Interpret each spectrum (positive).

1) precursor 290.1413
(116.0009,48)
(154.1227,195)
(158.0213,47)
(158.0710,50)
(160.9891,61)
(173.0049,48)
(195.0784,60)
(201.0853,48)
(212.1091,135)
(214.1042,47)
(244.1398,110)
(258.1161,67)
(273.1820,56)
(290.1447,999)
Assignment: Mass differences fit CH4O to 258.1161. Retention 2.4 min.

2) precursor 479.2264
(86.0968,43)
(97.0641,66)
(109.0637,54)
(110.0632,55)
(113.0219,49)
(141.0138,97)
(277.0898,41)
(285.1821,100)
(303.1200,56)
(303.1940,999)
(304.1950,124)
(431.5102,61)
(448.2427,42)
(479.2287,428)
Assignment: Ion formula probably C25H35O9+. Retention 2.4 min.
Annotated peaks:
- 97.0641 C6H9O+
- 109.0637 C7H9O+
- 113.0219 C5H5O3+
- 277.0898 C11H17O8+
- 285.1821 C19H25O2+
- 303.1200 C17H19O5+
- 303.1940 C19H27O3+
- 479.2287 precursor
Structure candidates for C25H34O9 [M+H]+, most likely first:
- 20% 4-Hadg, CC12CCC3C(CCC4=C(OC5OC(C(=O)O)C(O)C(O)C5O)C(=O)CCC43C)C1CCC2=O
- 80% something else

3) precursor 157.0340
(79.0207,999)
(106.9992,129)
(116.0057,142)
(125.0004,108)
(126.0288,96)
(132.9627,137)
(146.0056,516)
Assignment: Ion formula probably C4H13O2S2+. Retention 2.5 min.
Annotated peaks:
- 79.0207 C2H7OS+ loss of C2H6OS
- 106.9992 C3H7S2+ loss of CH6O2

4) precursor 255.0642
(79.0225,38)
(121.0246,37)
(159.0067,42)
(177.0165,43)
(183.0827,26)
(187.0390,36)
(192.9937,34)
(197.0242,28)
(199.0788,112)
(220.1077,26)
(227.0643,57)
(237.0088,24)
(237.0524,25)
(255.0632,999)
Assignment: Ion formula probably C15H11O4+. Retention 2.5 min.

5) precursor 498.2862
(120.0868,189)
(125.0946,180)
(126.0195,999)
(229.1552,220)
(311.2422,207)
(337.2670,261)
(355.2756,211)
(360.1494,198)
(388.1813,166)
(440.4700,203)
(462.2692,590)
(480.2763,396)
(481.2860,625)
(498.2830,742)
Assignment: Ion formula probably C26H44NO6S+. Retention 2.6 min.
Annotated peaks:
- 125.0946 C8H13O+
- 126.0195 C5H4NO3+
- 311.2422 C19H35OS+
- 360.1494 C16H26NO6S+
- 462.2692 C26H40NO4S+ loss of 2 H2O
- 480.2763 C26H42NO5S+ loss of H2O
- 498.2830 precursor

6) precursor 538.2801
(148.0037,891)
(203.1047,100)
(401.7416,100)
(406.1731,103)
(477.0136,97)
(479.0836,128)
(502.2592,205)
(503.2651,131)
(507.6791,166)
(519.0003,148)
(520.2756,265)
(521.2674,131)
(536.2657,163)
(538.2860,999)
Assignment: Mass differences fit 2 H2O to 502.2592. Retention 2.6 min.

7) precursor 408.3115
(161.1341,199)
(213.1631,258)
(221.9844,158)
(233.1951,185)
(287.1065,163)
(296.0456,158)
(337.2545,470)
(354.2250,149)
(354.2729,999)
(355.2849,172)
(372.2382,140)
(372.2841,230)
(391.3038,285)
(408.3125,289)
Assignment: Ion formula probably C24H42NO4+. Some main peaks are unassigned, so the spectrum may be mixed. Retention 2.9 min.

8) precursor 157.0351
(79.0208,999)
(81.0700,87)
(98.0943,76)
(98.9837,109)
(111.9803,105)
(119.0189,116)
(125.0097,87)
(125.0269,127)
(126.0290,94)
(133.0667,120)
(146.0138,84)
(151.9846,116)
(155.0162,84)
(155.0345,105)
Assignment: Ion formula probably C4H13O2S2+. A better scan would help confirm this. Retention 3.0 min.
Annotated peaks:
- 79.0208 C2H7OS+ loss of C2H6OS
- 125.0097 C3H9OS2+ loss of CH4O

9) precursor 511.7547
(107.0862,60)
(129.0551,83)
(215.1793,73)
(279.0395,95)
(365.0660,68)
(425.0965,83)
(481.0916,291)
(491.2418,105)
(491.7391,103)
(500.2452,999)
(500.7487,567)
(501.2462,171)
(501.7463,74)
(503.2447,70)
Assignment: Fragments with one fitting formula: 107.0862 C8H11+. Retention 3.1 min.

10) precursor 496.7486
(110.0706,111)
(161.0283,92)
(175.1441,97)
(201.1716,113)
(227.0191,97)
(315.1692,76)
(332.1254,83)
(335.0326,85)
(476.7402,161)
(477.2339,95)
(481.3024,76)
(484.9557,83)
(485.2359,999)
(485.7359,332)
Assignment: Mass differences fit HF to 476.7402. Retention 3.2 min.

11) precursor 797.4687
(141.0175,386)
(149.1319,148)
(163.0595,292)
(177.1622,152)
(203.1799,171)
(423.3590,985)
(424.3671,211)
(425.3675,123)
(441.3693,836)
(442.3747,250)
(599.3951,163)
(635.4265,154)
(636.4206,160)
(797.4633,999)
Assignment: [M+H]+ of C42H68O14; a weak lead is Soyasaponin III, CC1(C)CC(O)C2(C)CCC3(C)C(=CCC4C5(C)CCC(OC6OC(C(=O)O)C(O)C(O)C6OC6OC(CO)C(O)C(O)C6O)C(C)(CO)C5CCC43C)C2C1 or something close to it. Retention 3.2 min.
Annotated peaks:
- 141.0175 C6H5O4+
- 149.1319 C11H17+
- 163.0595 C6H11O5+
- 177.1622 C13H21+
- 203.1799 C15H23+
- 423.3590 C30H47O+
- 441.3693 C30H49O2+
- 635.4265 C40H59O6+
- 797.4633 precursor
Structure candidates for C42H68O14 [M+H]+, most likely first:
- 40% Soyasaponin III, CC1(C)CC(O)C2(C)CCC3(C)C(=CCC4C5(C)CCC(OC6OC(C(=O)O)C(O)C(O)C6OC6OC(CO)C(O)C(O)C6O)C(C)(CO)C5CCC43C)C2C1
- 15% CC1(C)CC2C3=CCC4C5(C)CCC(OC6OC(C(=O)O)C(O)C(O)C6OC6OC(CO)C(O)C(O)C6O)C(C)(CO)C5CCC4(C)C3(C)CCC2(C)CC1O
- 45% something else

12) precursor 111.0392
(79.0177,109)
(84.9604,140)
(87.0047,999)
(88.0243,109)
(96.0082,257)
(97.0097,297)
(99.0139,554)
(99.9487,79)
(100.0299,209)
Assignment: No annotation. Retention 3.5 min.

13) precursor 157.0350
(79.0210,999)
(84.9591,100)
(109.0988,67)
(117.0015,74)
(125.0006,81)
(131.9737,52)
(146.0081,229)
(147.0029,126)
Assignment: Ion formula probably C4H13O2S2+. A better scan would help confirm this. Retention 4.1 min.
Annotated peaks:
- 79.0210 C2H7OS+ loss of C2H6OS

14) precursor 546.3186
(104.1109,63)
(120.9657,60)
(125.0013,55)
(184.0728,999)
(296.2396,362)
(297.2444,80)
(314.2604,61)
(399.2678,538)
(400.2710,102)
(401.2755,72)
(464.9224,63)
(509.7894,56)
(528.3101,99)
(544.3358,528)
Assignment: Ion formula probably C27H49NO8P+. Class: Glycerophospholipids. Retention 4.3 min.
Annotated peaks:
- 184.0728 C5H15NO4P+
- 528.3101 C27H47NO7P+ loss of H2O

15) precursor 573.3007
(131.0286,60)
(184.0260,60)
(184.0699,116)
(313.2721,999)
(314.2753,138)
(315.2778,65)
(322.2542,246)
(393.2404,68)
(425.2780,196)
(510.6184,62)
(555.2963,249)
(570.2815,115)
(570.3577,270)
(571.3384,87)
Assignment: Probably LPI 16:0, C25H49O12P, as [M+H]+. Retention 4.4 min.
Annotated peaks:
- 313.2721 C19H37O3+
- 393.2404 C19H38O6P+
- 425.2780 C24H42O4P+
- 555.2963 C25H48O11P+ loss of H2O

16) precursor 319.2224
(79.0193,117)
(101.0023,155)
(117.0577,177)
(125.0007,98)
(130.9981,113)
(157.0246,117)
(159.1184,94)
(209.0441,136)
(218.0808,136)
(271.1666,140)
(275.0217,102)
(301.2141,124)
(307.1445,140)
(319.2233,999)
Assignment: Ion formula probably C18H32NaO3+. Another ion of the same compound would help confirm this. Retention 4.5 min.

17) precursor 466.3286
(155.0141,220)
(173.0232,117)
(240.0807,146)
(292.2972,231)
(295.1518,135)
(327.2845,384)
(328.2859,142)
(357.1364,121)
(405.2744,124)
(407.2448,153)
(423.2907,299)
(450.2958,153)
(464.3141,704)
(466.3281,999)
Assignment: Ion formula C23H49NO6P+; adduct and structure open. A better scan would help confirm this. Retention 4.8 min.

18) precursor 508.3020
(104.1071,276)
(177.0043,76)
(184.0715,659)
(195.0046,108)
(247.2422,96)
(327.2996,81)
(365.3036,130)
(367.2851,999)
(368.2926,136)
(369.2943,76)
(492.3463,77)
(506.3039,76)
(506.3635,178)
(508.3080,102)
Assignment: Ion formula probably C24H47NO8P+. Retention 5.0 min.
Annotated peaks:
- 104.1071 C5H14NO+
- 184.0715 C5H15NO4P+
- 195.0046 C5H8O6P+
- 247.2422 C18H31+
- 365.3036 C23H41O3+
- 367.2851 C22H39O4+
- 368.2926 C18H43NO4P+
- 508.3080 precursor

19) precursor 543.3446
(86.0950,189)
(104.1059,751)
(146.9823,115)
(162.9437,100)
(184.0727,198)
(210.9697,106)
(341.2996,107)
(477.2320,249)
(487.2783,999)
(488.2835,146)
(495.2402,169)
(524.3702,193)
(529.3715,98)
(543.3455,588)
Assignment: Fragments with one fitting formula: 104.1059 C5H14NO+, 86.0950 C5H12N+. Retention 5.5 min.

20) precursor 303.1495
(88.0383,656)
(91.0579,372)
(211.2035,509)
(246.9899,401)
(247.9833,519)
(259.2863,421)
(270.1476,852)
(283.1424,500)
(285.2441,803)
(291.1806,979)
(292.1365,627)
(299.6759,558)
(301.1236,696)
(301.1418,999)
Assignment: Mass differences fit HF to 283.1424. Fragments with one fitting formula: 88.0383 C3H6NO2+. Retention 5.5 min.

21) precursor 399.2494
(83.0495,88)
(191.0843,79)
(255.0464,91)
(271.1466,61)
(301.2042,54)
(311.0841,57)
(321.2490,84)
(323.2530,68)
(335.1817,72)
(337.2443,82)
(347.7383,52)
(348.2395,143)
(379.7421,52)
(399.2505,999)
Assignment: Ion formula probably C23H36NaO4+. Another ion of the same compound would help confirm this. Retention 5.6 min.

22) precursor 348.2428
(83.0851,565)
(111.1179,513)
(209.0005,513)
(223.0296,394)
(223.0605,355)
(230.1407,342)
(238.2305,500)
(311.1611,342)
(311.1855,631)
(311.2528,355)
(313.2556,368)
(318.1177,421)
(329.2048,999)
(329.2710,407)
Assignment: Fragments with one fitting formula: 111.1179 C8H15+, 83.0851 C6H11+. Retention 5.9 min.

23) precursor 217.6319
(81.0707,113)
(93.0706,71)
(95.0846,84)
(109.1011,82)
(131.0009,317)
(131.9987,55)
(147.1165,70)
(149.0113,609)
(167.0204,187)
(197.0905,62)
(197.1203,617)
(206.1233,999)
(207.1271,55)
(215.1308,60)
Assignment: No annotation. Retention 6.1 min.

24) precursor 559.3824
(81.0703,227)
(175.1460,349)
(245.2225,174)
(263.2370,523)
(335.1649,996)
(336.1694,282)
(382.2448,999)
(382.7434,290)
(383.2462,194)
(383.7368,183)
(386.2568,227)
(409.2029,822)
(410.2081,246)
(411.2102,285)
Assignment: Fragments with one fitting formula: 81.0703 C6H9+. Retention 6.3 min.

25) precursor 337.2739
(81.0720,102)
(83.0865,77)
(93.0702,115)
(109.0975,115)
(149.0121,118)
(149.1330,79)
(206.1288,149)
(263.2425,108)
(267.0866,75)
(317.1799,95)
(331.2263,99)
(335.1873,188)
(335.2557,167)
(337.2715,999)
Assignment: Ion formula probably C21H37O3+. Retention 6.4 min.

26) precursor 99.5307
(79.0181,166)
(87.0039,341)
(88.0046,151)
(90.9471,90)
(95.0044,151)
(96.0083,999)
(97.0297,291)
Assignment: Not annotated. Retention 6.6 min.

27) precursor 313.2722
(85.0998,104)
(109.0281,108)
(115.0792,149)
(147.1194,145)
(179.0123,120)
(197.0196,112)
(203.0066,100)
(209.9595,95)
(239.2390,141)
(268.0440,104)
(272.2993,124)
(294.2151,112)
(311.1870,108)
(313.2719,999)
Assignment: Ion formula probably C19H37O3+. Another ion of the same compound would help confirm this. Retention 6.6 min.

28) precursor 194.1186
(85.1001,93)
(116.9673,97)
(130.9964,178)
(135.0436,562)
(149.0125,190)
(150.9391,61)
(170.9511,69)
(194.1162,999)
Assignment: Ion formula probably C11H16NO2+. A better scan would help confirm this. Retention 6.6 min.
Annotated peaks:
- 85.1001 C6H13+
- 135.0436 C8H7O2+ loss of C3H9N
- 194.1162 precursor

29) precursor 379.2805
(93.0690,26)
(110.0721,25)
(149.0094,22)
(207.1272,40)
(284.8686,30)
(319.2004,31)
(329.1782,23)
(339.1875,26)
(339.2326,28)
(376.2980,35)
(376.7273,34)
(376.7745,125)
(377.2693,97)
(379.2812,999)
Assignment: Ion formula C21H40NaO4+; adduct and structure open. Another ion of the same compound would help confirm this. Retention 6.9 min.

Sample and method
Sample origin: Mus musculus
MS platform: maXis
Dataset: CalTech murine model autism study
